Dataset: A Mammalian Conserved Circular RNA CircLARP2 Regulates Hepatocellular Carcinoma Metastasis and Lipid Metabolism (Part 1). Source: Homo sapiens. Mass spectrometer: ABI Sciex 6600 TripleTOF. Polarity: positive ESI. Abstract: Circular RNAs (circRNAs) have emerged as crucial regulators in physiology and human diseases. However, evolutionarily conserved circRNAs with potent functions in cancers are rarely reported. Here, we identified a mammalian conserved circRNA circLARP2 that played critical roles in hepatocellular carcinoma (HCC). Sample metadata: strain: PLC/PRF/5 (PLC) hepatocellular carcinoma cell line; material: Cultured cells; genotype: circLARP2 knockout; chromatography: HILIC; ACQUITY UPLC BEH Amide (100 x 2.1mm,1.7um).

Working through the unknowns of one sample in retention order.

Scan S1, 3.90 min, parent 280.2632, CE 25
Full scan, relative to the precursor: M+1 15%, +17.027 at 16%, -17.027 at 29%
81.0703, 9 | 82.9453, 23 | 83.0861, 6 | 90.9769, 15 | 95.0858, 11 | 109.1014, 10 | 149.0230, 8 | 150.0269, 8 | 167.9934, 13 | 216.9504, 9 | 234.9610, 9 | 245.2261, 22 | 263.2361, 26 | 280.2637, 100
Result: Tentatively the lipid FA 18:2 amide (C18H33NO, [M+H]+).
Peak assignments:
81.0703 = C6H9+ loss of C12H25NO
83.0861 = C6H11+ loss of C12H23NO
95.0858 = C7H11+ loss of C11H23NO
109.1014 = C8H13+ loss of C10H21NO
245.2261 = C18H29+ loss of H2O + NH3
263.2361 = C18H31O+ loss of NH3
280.2637 = C18H34NO+ precursor

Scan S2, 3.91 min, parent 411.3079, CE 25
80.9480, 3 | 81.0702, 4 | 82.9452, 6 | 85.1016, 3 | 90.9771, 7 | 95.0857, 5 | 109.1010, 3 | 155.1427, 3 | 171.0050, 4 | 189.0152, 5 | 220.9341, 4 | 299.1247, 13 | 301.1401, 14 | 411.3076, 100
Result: Fragments with one fitting formula: 155.1427 C10H19O+, 109.1010 C8H13+, 95.0857 C7H11+, 85.1016 C6H13+, 81.0702 C6H9+. The spectrum may be mixed.

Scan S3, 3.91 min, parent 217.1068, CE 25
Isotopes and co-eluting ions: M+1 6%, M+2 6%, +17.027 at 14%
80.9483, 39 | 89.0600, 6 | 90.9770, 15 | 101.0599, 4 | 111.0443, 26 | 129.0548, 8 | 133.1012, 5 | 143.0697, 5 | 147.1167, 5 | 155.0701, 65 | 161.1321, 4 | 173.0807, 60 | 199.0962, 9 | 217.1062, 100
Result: C10H17O5+; most likely C10H16O5 as [M+H]+. No structure assigned.
Chance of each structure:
0.29 Lactone G (AA-DEG), O=C1CCCCC(=O)OCCOCCO1 as [M+H]+
0.05 bis(2-hydroxyethyl) hexanedioate, O=C(CCCCC(=O)OCCO)OCCO as [M+H-H2O]+
0.66 none of these
Peak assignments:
89.0600 = C4H9O2+ loss of C6H8O3
101.0599 = C5H9O2+ loss of C5H8O3
111.0443 = C6H7O2+ loss of C4H10O3
129.0548 = C6H9O3+ loss of C4H8O2
143.0697 = C7H11O3+ loss of C3H6O2
155.0701 = C8H11O3+ loss of C2H6O2
173.0807 = C8H13O4+ loss of C2H4O
199.0962 = C10H15O4+ loss of H2O
217.1062 = C10H17O5+ precursor

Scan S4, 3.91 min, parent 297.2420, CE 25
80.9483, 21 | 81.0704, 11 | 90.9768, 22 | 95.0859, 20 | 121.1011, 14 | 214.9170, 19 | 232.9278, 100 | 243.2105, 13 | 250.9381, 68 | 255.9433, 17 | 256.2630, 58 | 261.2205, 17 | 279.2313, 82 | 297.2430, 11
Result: The ion is C18H33O3+. Much of the strong signal is not assigned to this ion. The spectrum may be mixed.

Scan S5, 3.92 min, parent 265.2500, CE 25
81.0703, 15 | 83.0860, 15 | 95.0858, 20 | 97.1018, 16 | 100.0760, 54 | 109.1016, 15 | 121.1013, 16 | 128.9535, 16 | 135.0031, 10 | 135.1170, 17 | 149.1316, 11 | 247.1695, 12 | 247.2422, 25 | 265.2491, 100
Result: Unassigned. The spectrum may be mixed.

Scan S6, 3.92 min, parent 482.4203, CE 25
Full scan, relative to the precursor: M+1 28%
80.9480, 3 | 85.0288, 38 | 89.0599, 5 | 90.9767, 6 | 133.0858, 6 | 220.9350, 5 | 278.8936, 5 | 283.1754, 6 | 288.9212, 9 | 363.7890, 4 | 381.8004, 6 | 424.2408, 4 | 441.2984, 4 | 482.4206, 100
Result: Tentative composition C29H56NO4+.
Peak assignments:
85.0288 = C4H5O2+
482.4206 = C29H56NO4+ precursor

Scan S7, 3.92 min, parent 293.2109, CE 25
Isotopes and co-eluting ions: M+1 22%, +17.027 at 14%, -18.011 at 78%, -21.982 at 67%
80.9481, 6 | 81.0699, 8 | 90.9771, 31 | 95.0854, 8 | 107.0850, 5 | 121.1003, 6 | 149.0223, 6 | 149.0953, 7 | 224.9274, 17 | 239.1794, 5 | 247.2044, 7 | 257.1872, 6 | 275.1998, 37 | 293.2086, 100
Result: Precursor loses 3 H2O to 239.1794. Fragments with one fitting formula: 95.0854 C7H11+, 81.0699 C6H9+.

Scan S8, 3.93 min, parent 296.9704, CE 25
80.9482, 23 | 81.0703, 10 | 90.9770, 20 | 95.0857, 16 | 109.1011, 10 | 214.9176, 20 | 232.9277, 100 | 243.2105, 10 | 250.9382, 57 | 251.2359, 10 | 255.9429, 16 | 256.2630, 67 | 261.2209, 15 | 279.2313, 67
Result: Fragments with one fitting formula: 95.0857 C7H11+, 81.0703 C6H9+. The spectrum may be mixed.

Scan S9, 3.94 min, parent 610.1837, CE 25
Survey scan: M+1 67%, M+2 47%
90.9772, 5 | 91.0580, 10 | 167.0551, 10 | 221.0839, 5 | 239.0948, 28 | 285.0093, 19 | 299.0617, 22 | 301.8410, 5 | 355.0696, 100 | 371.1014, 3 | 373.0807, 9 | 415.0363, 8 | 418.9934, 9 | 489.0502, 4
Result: Likely siloxane background ion.

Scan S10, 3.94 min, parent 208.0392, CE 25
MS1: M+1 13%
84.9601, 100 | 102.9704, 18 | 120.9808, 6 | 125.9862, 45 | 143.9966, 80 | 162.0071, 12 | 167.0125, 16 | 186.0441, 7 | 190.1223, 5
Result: Probably not a sample metabolite as such: calcium adduct ion, CaC7H10N3O2+.

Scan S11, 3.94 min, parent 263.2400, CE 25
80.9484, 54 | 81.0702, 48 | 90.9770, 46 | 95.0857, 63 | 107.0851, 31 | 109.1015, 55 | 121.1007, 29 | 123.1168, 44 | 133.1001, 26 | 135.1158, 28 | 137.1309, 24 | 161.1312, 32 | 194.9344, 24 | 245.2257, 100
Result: No annotation.

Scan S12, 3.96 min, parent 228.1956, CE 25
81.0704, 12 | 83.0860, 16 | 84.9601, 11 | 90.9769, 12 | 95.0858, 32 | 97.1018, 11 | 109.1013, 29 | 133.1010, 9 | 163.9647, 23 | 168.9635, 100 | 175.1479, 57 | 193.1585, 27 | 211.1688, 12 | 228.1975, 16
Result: The ion is C13H26NO2+. The spectrum may be mixed.
Peak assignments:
81.0704 = C6H9+ loss of C7H17NO2
83.0860 = C6H11+ loss of C7H15NO2
95.0858 = C7H11+ loss of C6H15NO2
97.1018 = C7H13+ loss of C6H13NO2
109.1013 = C8H13+ loss of C5H13NO2
133.1010 = C10H13+ loss of C3H13NO2
175.1479 = C13H19+ loss of 2 H2O + NH3
193.1585 = C13H21O+ loss of H2O + NH3
211.1688 = C13H23O2+ loss of NH3
228.1975 = C13H26NO2+ precursor

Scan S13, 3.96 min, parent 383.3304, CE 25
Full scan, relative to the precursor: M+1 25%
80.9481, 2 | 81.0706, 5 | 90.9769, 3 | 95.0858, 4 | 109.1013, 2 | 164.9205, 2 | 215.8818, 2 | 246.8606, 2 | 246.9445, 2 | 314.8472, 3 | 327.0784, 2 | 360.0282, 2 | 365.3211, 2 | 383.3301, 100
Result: Tentative composition C27H43O+. This scan alone may not settle the call.

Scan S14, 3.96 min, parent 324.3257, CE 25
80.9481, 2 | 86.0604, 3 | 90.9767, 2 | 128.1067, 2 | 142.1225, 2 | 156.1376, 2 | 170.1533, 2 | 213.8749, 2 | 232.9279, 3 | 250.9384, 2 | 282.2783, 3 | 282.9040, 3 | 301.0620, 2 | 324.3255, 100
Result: C21H42NO+; most likely C21H41NO as [M+H]+. No structure assigned. Likely class: Fatty Acyls. The spectrum may be mixed.
Chance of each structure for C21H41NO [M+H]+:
0.29 N-propyloctadec-9-enamide, CCCCCCCCC=CCCCCCCCC(=O)NCCC
0.71 none of these
Peak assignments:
86.0604 = C4H8NO+
128.1067 = C7H14NO+ loss of C14H28
142.1225 = C8H16NO+ loss of C13H26
156.1376 = C9H18NO+ loss of C12H24
170.1533 = C10H20NO+ loss of C11H22
324.3255 = C21H42NO+ precursor

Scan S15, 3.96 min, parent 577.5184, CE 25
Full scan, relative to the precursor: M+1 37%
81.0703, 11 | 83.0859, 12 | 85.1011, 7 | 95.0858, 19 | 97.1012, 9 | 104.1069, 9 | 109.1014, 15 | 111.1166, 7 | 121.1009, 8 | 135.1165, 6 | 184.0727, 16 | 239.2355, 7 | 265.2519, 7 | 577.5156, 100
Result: Fragments with one fitting formula: 135.1165 C10H15+, 121.1009 C9H13+, 111.1166 C8H15+, 109.1014 C8H13+, 104.1069 C5H14NO+, 97.1012 C7H13+, 95.0858 C7H11+, 85.1011 C6H13+, 83.0859 C6H11+, 81.0703 C6H9+. Commonly read as 104.1069 (choline), though other structures fit.

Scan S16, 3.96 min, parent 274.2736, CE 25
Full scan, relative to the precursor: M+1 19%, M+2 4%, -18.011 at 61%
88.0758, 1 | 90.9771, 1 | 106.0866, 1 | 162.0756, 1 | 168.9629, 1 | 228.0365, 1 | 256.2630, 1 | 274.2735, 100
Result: The ion is C16H36NO2+.

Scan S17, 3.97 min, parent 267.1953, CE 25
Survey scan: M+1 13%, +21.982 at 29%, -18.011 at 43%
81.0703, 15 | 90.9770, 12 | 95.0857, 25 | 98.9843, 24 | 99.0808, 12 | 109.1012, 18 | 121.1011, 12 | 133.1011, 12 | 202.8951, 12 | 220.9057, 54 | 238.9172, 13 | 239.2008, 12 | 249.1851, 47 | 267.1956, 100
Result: The ion is C16H27O3+.
Peak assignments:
81.0703 = C6H9+ loss of C10H18O3
95.0857 = C7H11+ loss of C9H16O3
99.0808 = C6H11O+ loss of C10H16O2
109.1012 = C8H13+ loss of C8H14O3
121.1011 = C9H13+ loss of C7H14O3
133.1011 = C10H13+ loss of C6H14O3
239.2008 = C15H27O2+ loss of CO
249.1851 = C16H25O2+ loss of H2O
267.1956 = C16H27O3+ precursor

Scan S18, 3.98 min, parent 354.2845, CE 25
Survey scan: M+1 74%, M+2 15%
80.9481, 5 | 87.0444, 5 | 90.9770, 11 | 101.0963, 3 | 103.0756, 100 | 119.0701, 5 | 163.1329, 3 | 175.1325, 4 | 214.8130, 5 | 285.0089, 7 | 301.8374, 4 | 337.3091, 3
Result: Fragments with one fitting formula: 119.0701 C5H11O3+, 103.0756 C5H11O2+, 87.0444 C4H7O2+.

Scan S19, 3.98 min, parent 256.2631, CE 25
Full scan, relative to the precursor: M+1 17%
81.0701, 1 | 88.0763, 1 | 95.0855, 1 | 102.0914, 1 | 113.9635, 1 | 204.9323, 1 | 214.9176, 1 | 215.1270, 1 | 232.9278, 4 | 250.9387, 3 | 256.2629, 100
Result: Tentative composition C16H34NO+. This spectrum alone may not be enough to confirm it.

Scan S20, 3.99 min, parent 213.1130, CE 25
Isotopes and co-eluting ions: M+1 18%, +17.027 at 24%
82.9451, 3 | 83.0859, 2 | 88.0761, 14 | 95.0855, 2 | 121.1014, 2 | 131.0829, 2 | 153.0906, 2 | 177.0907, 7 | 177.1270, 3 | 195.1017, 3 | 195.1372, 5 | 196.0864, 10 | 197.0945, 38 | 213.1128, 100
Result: C12H13N4+; most likely C12H12N4 as [M+H]+. No structure assigned.
Chance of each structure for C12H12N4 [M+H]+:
0.13 carbazole-3,6,9-triamine, Nc1ccc2c(c1)c1cc(N)ccc1n2N
0.10 carbazole-2,7,9-triamine, Nc1ccc2c3ccc(N)cc3n(N)c2c1
0.05 5,10-dihydrophenazine-2,8-diamine, Nc1ccc2c(c1)Nc1cc(N)ccc1N2
0.05 biphenylene-2,3,6,7-tetramine, Nc1cc2c(cc1N)-c1cc(N)c(N)cc1-2
0.67 none of these
Peak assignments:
196.0864 = C12H10N3+ loss of NH3
197.0945 = C12H11N3+•
213.1128 = C12H13N4+ precursor

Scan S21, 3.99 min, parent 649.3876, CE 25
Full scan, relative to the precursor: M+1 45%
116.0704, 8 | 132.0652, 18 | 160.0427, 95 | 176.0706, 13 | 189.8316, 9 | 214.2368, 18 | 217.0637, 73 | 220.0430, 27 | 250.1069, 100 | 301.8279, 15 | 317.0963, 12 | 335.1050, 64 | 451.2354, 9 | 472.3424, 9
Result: Fragments with one fitting formula: 132.0652 C5H10NO3+, 116.0704 C5H10NO2+.

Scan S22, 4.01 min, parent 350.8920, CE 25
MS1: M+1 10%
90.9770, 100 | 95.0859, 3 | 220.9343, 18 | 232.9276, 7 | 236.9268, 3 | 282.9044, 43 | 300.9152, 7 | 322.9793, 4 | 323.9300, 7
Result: Likely inorganic or metal-containing ion.

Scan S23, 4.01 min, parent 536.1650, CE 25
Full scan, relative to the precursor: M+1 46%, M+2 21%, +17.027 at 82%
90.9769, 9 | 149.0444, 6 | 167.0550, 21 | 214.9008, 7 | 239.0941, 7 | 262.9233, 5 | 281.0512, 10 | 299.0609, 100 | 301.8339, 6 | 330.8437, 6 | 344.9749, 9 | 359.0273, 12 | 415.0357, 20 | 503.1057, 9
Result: Likely siloxane background ion.

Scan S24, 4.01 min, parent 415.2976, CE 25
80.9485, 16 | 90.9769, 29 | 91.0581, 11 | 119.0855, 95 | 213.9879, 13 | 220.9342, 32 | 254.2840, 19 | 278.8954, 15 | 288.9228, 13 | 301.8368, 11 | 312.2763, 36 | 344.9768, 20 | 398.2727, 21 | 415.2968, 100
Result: C22H43N2O3S+; most likely C22H42N2O3S as [M+H]+. No structure assigned. The spectrum may be mixed.
Chance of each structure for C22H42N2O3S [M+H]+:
0.21 CCCCCCCCCCCCCCCCC1NC(C(=O)NCC(=O)O)CS1 (in silico)
0.79 none of these
Peak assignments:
91.0581 = C4H11S+
119.0855 = C9H11+
254.2840 = C17H36N+ loss of C5H7NO3S
398.2727 = C22H40NO3S+ loss of NH3
415.2968 = C22H43N2O3S+ precursor

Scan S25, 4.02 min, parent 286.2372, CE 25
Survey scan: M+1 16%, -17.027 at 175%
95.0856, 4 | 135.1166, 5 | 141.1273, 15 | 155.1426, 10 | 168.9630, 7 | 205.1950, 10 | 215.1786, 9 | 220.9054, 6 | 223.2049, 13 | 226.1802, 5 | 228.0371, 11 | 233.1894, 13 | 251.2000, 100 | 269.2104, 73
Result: C16H32NO3+; most likely C16H28O3 as [M+NH4]+. No structure assigned.
Peak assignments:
95.0856 = C7H11+ loss of C9H21NO3
135.1166 = C10H15+ loss of C6H17NO3
141.1273 = C9H17O+ loss of C7H15NO2
155.1426 = C10H19O+ loss of C6H13NO2
205.1950 = C15H25+ loss of CH7NO3
215.1786 = C16H23+ loss of H9NO3
223.2049 = C15H27O+ loss of CH5NO2
226.1802 = C13H24NO2+ loss of C3H8O
233.1894 = C16H25O+ loss of 2 H2O + NH3
251.2000 = C16H27O2+ loss of H2O + NH3
269.2104 = C16H29O3+ loss of NH3

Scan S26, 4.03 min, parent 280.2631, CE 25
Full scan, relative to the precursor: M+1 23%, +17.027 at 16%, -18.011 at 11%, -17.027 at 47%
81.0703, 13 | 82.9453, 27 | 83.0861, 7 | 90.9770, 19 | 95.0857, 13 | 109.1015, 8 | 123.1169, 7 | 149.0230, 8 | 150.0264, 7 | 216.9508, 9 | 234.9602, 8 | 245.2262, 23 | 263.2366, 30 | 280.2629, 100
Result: Tentatively the lipid FA 18:2 amide (C18H33NO, [M+H]+).
Peak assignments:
81.0703 = C6H9+ loss of C12H25NO
83.0861 = C6H11+ loss of C12H23NO
95.0857 = C7H11+ loss of C11H23NO
109.1015 = C8H13+ loss of C10H21NO
123.1169 = C9H15+ loss of C9H19NO
245.2262 = C18H29+ loss of H2O + NH3
263.2366 = C18H31O+ loss of NH3
280.2629 = C18H34NO+ precursor

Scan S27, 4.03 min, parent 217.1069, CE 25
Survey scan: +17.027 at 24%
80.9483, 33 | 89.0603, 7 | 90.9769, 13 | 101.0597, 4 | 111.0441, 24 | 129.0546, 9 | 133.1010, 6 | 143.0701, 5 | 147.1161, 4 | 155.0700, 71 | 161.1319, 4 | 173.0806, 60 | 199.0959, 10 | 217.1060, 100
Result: C10H17O5+; most likely C10H16O5 as [M+H]+. No structure assigned.
Chance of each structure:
0.29 Lactone G (AA-DEG), O=C1CCCCC(=O)OCCOCCO1 as [M+H]+
0.05 bis(2-hydroxyethyl) hexanedioate, O=C(CCCCC(=O)OCCO)OCCO as [M+H-H2O]+
0.66 none of these
Peak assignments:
89.0603 = C4H9O2+ loss of C6H8O3
101.0597 = C5H9O2+ loss of C5H8O3
111.0441 = C6H7O2+ loss of C4H10O3
129.0546 = C6H9O3+ loss of C4H8O2
143.0701 = C7H11O3+ loss of C3H6O2
155.0700 = C8H11O3+ loss of C2H6O2
173.0806 = C8H13O4+ loss of C2H4O
199.0959 = C10H15O4+ loss of H2O
217.1060 = C10H17O5+ precursor

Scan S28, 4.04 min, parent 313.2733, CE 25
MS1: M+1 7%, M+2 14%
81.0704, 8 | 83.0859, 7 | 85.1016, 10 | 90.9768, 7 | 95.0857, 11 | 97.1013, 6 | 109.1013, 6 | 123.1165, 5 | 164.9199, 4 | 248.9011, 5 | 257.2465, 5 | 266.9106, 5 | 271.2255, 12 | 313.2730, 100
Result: The ion is C19H37O3+.
Peak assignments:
81.0704 = C6H9+
83.0859 = C6H11+
85.1016 = C6H13+
95.0857 = C7H11+
97.1013 = C7H13+
109.1013 = C8H13+
123.1165 = C9H15+ loss of C10H22O3
313.2730 = C19H37O3+ precursor

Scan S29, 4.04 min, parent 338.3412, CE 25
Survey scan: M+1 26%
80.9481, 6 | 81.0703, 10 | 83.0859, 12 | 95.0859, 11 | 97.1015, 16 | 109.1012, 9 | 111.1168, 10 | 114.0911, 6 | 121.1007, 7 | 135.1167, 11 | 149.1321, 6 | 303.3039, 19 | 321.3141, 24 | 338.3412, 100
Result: The ion is C22H44NO+. Likely class: Fatty Acyls.
Peak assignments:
81.0703 = C6H9+
83.0859 = C6H11+
95.0859 = C7H11+
97.1015 = C7H13+
109.1012 = C8H13+
111.1168 = C8H15+
114.0911 = C6H12NO+
121.1007 = C9H13+
135.1167 = C10H15+
149.1321 = C11H17+ loss of C11H27NO
303.3039 = C22H39+ loss of H2O + NH3
338.3412 = C22H44NO+ precursor
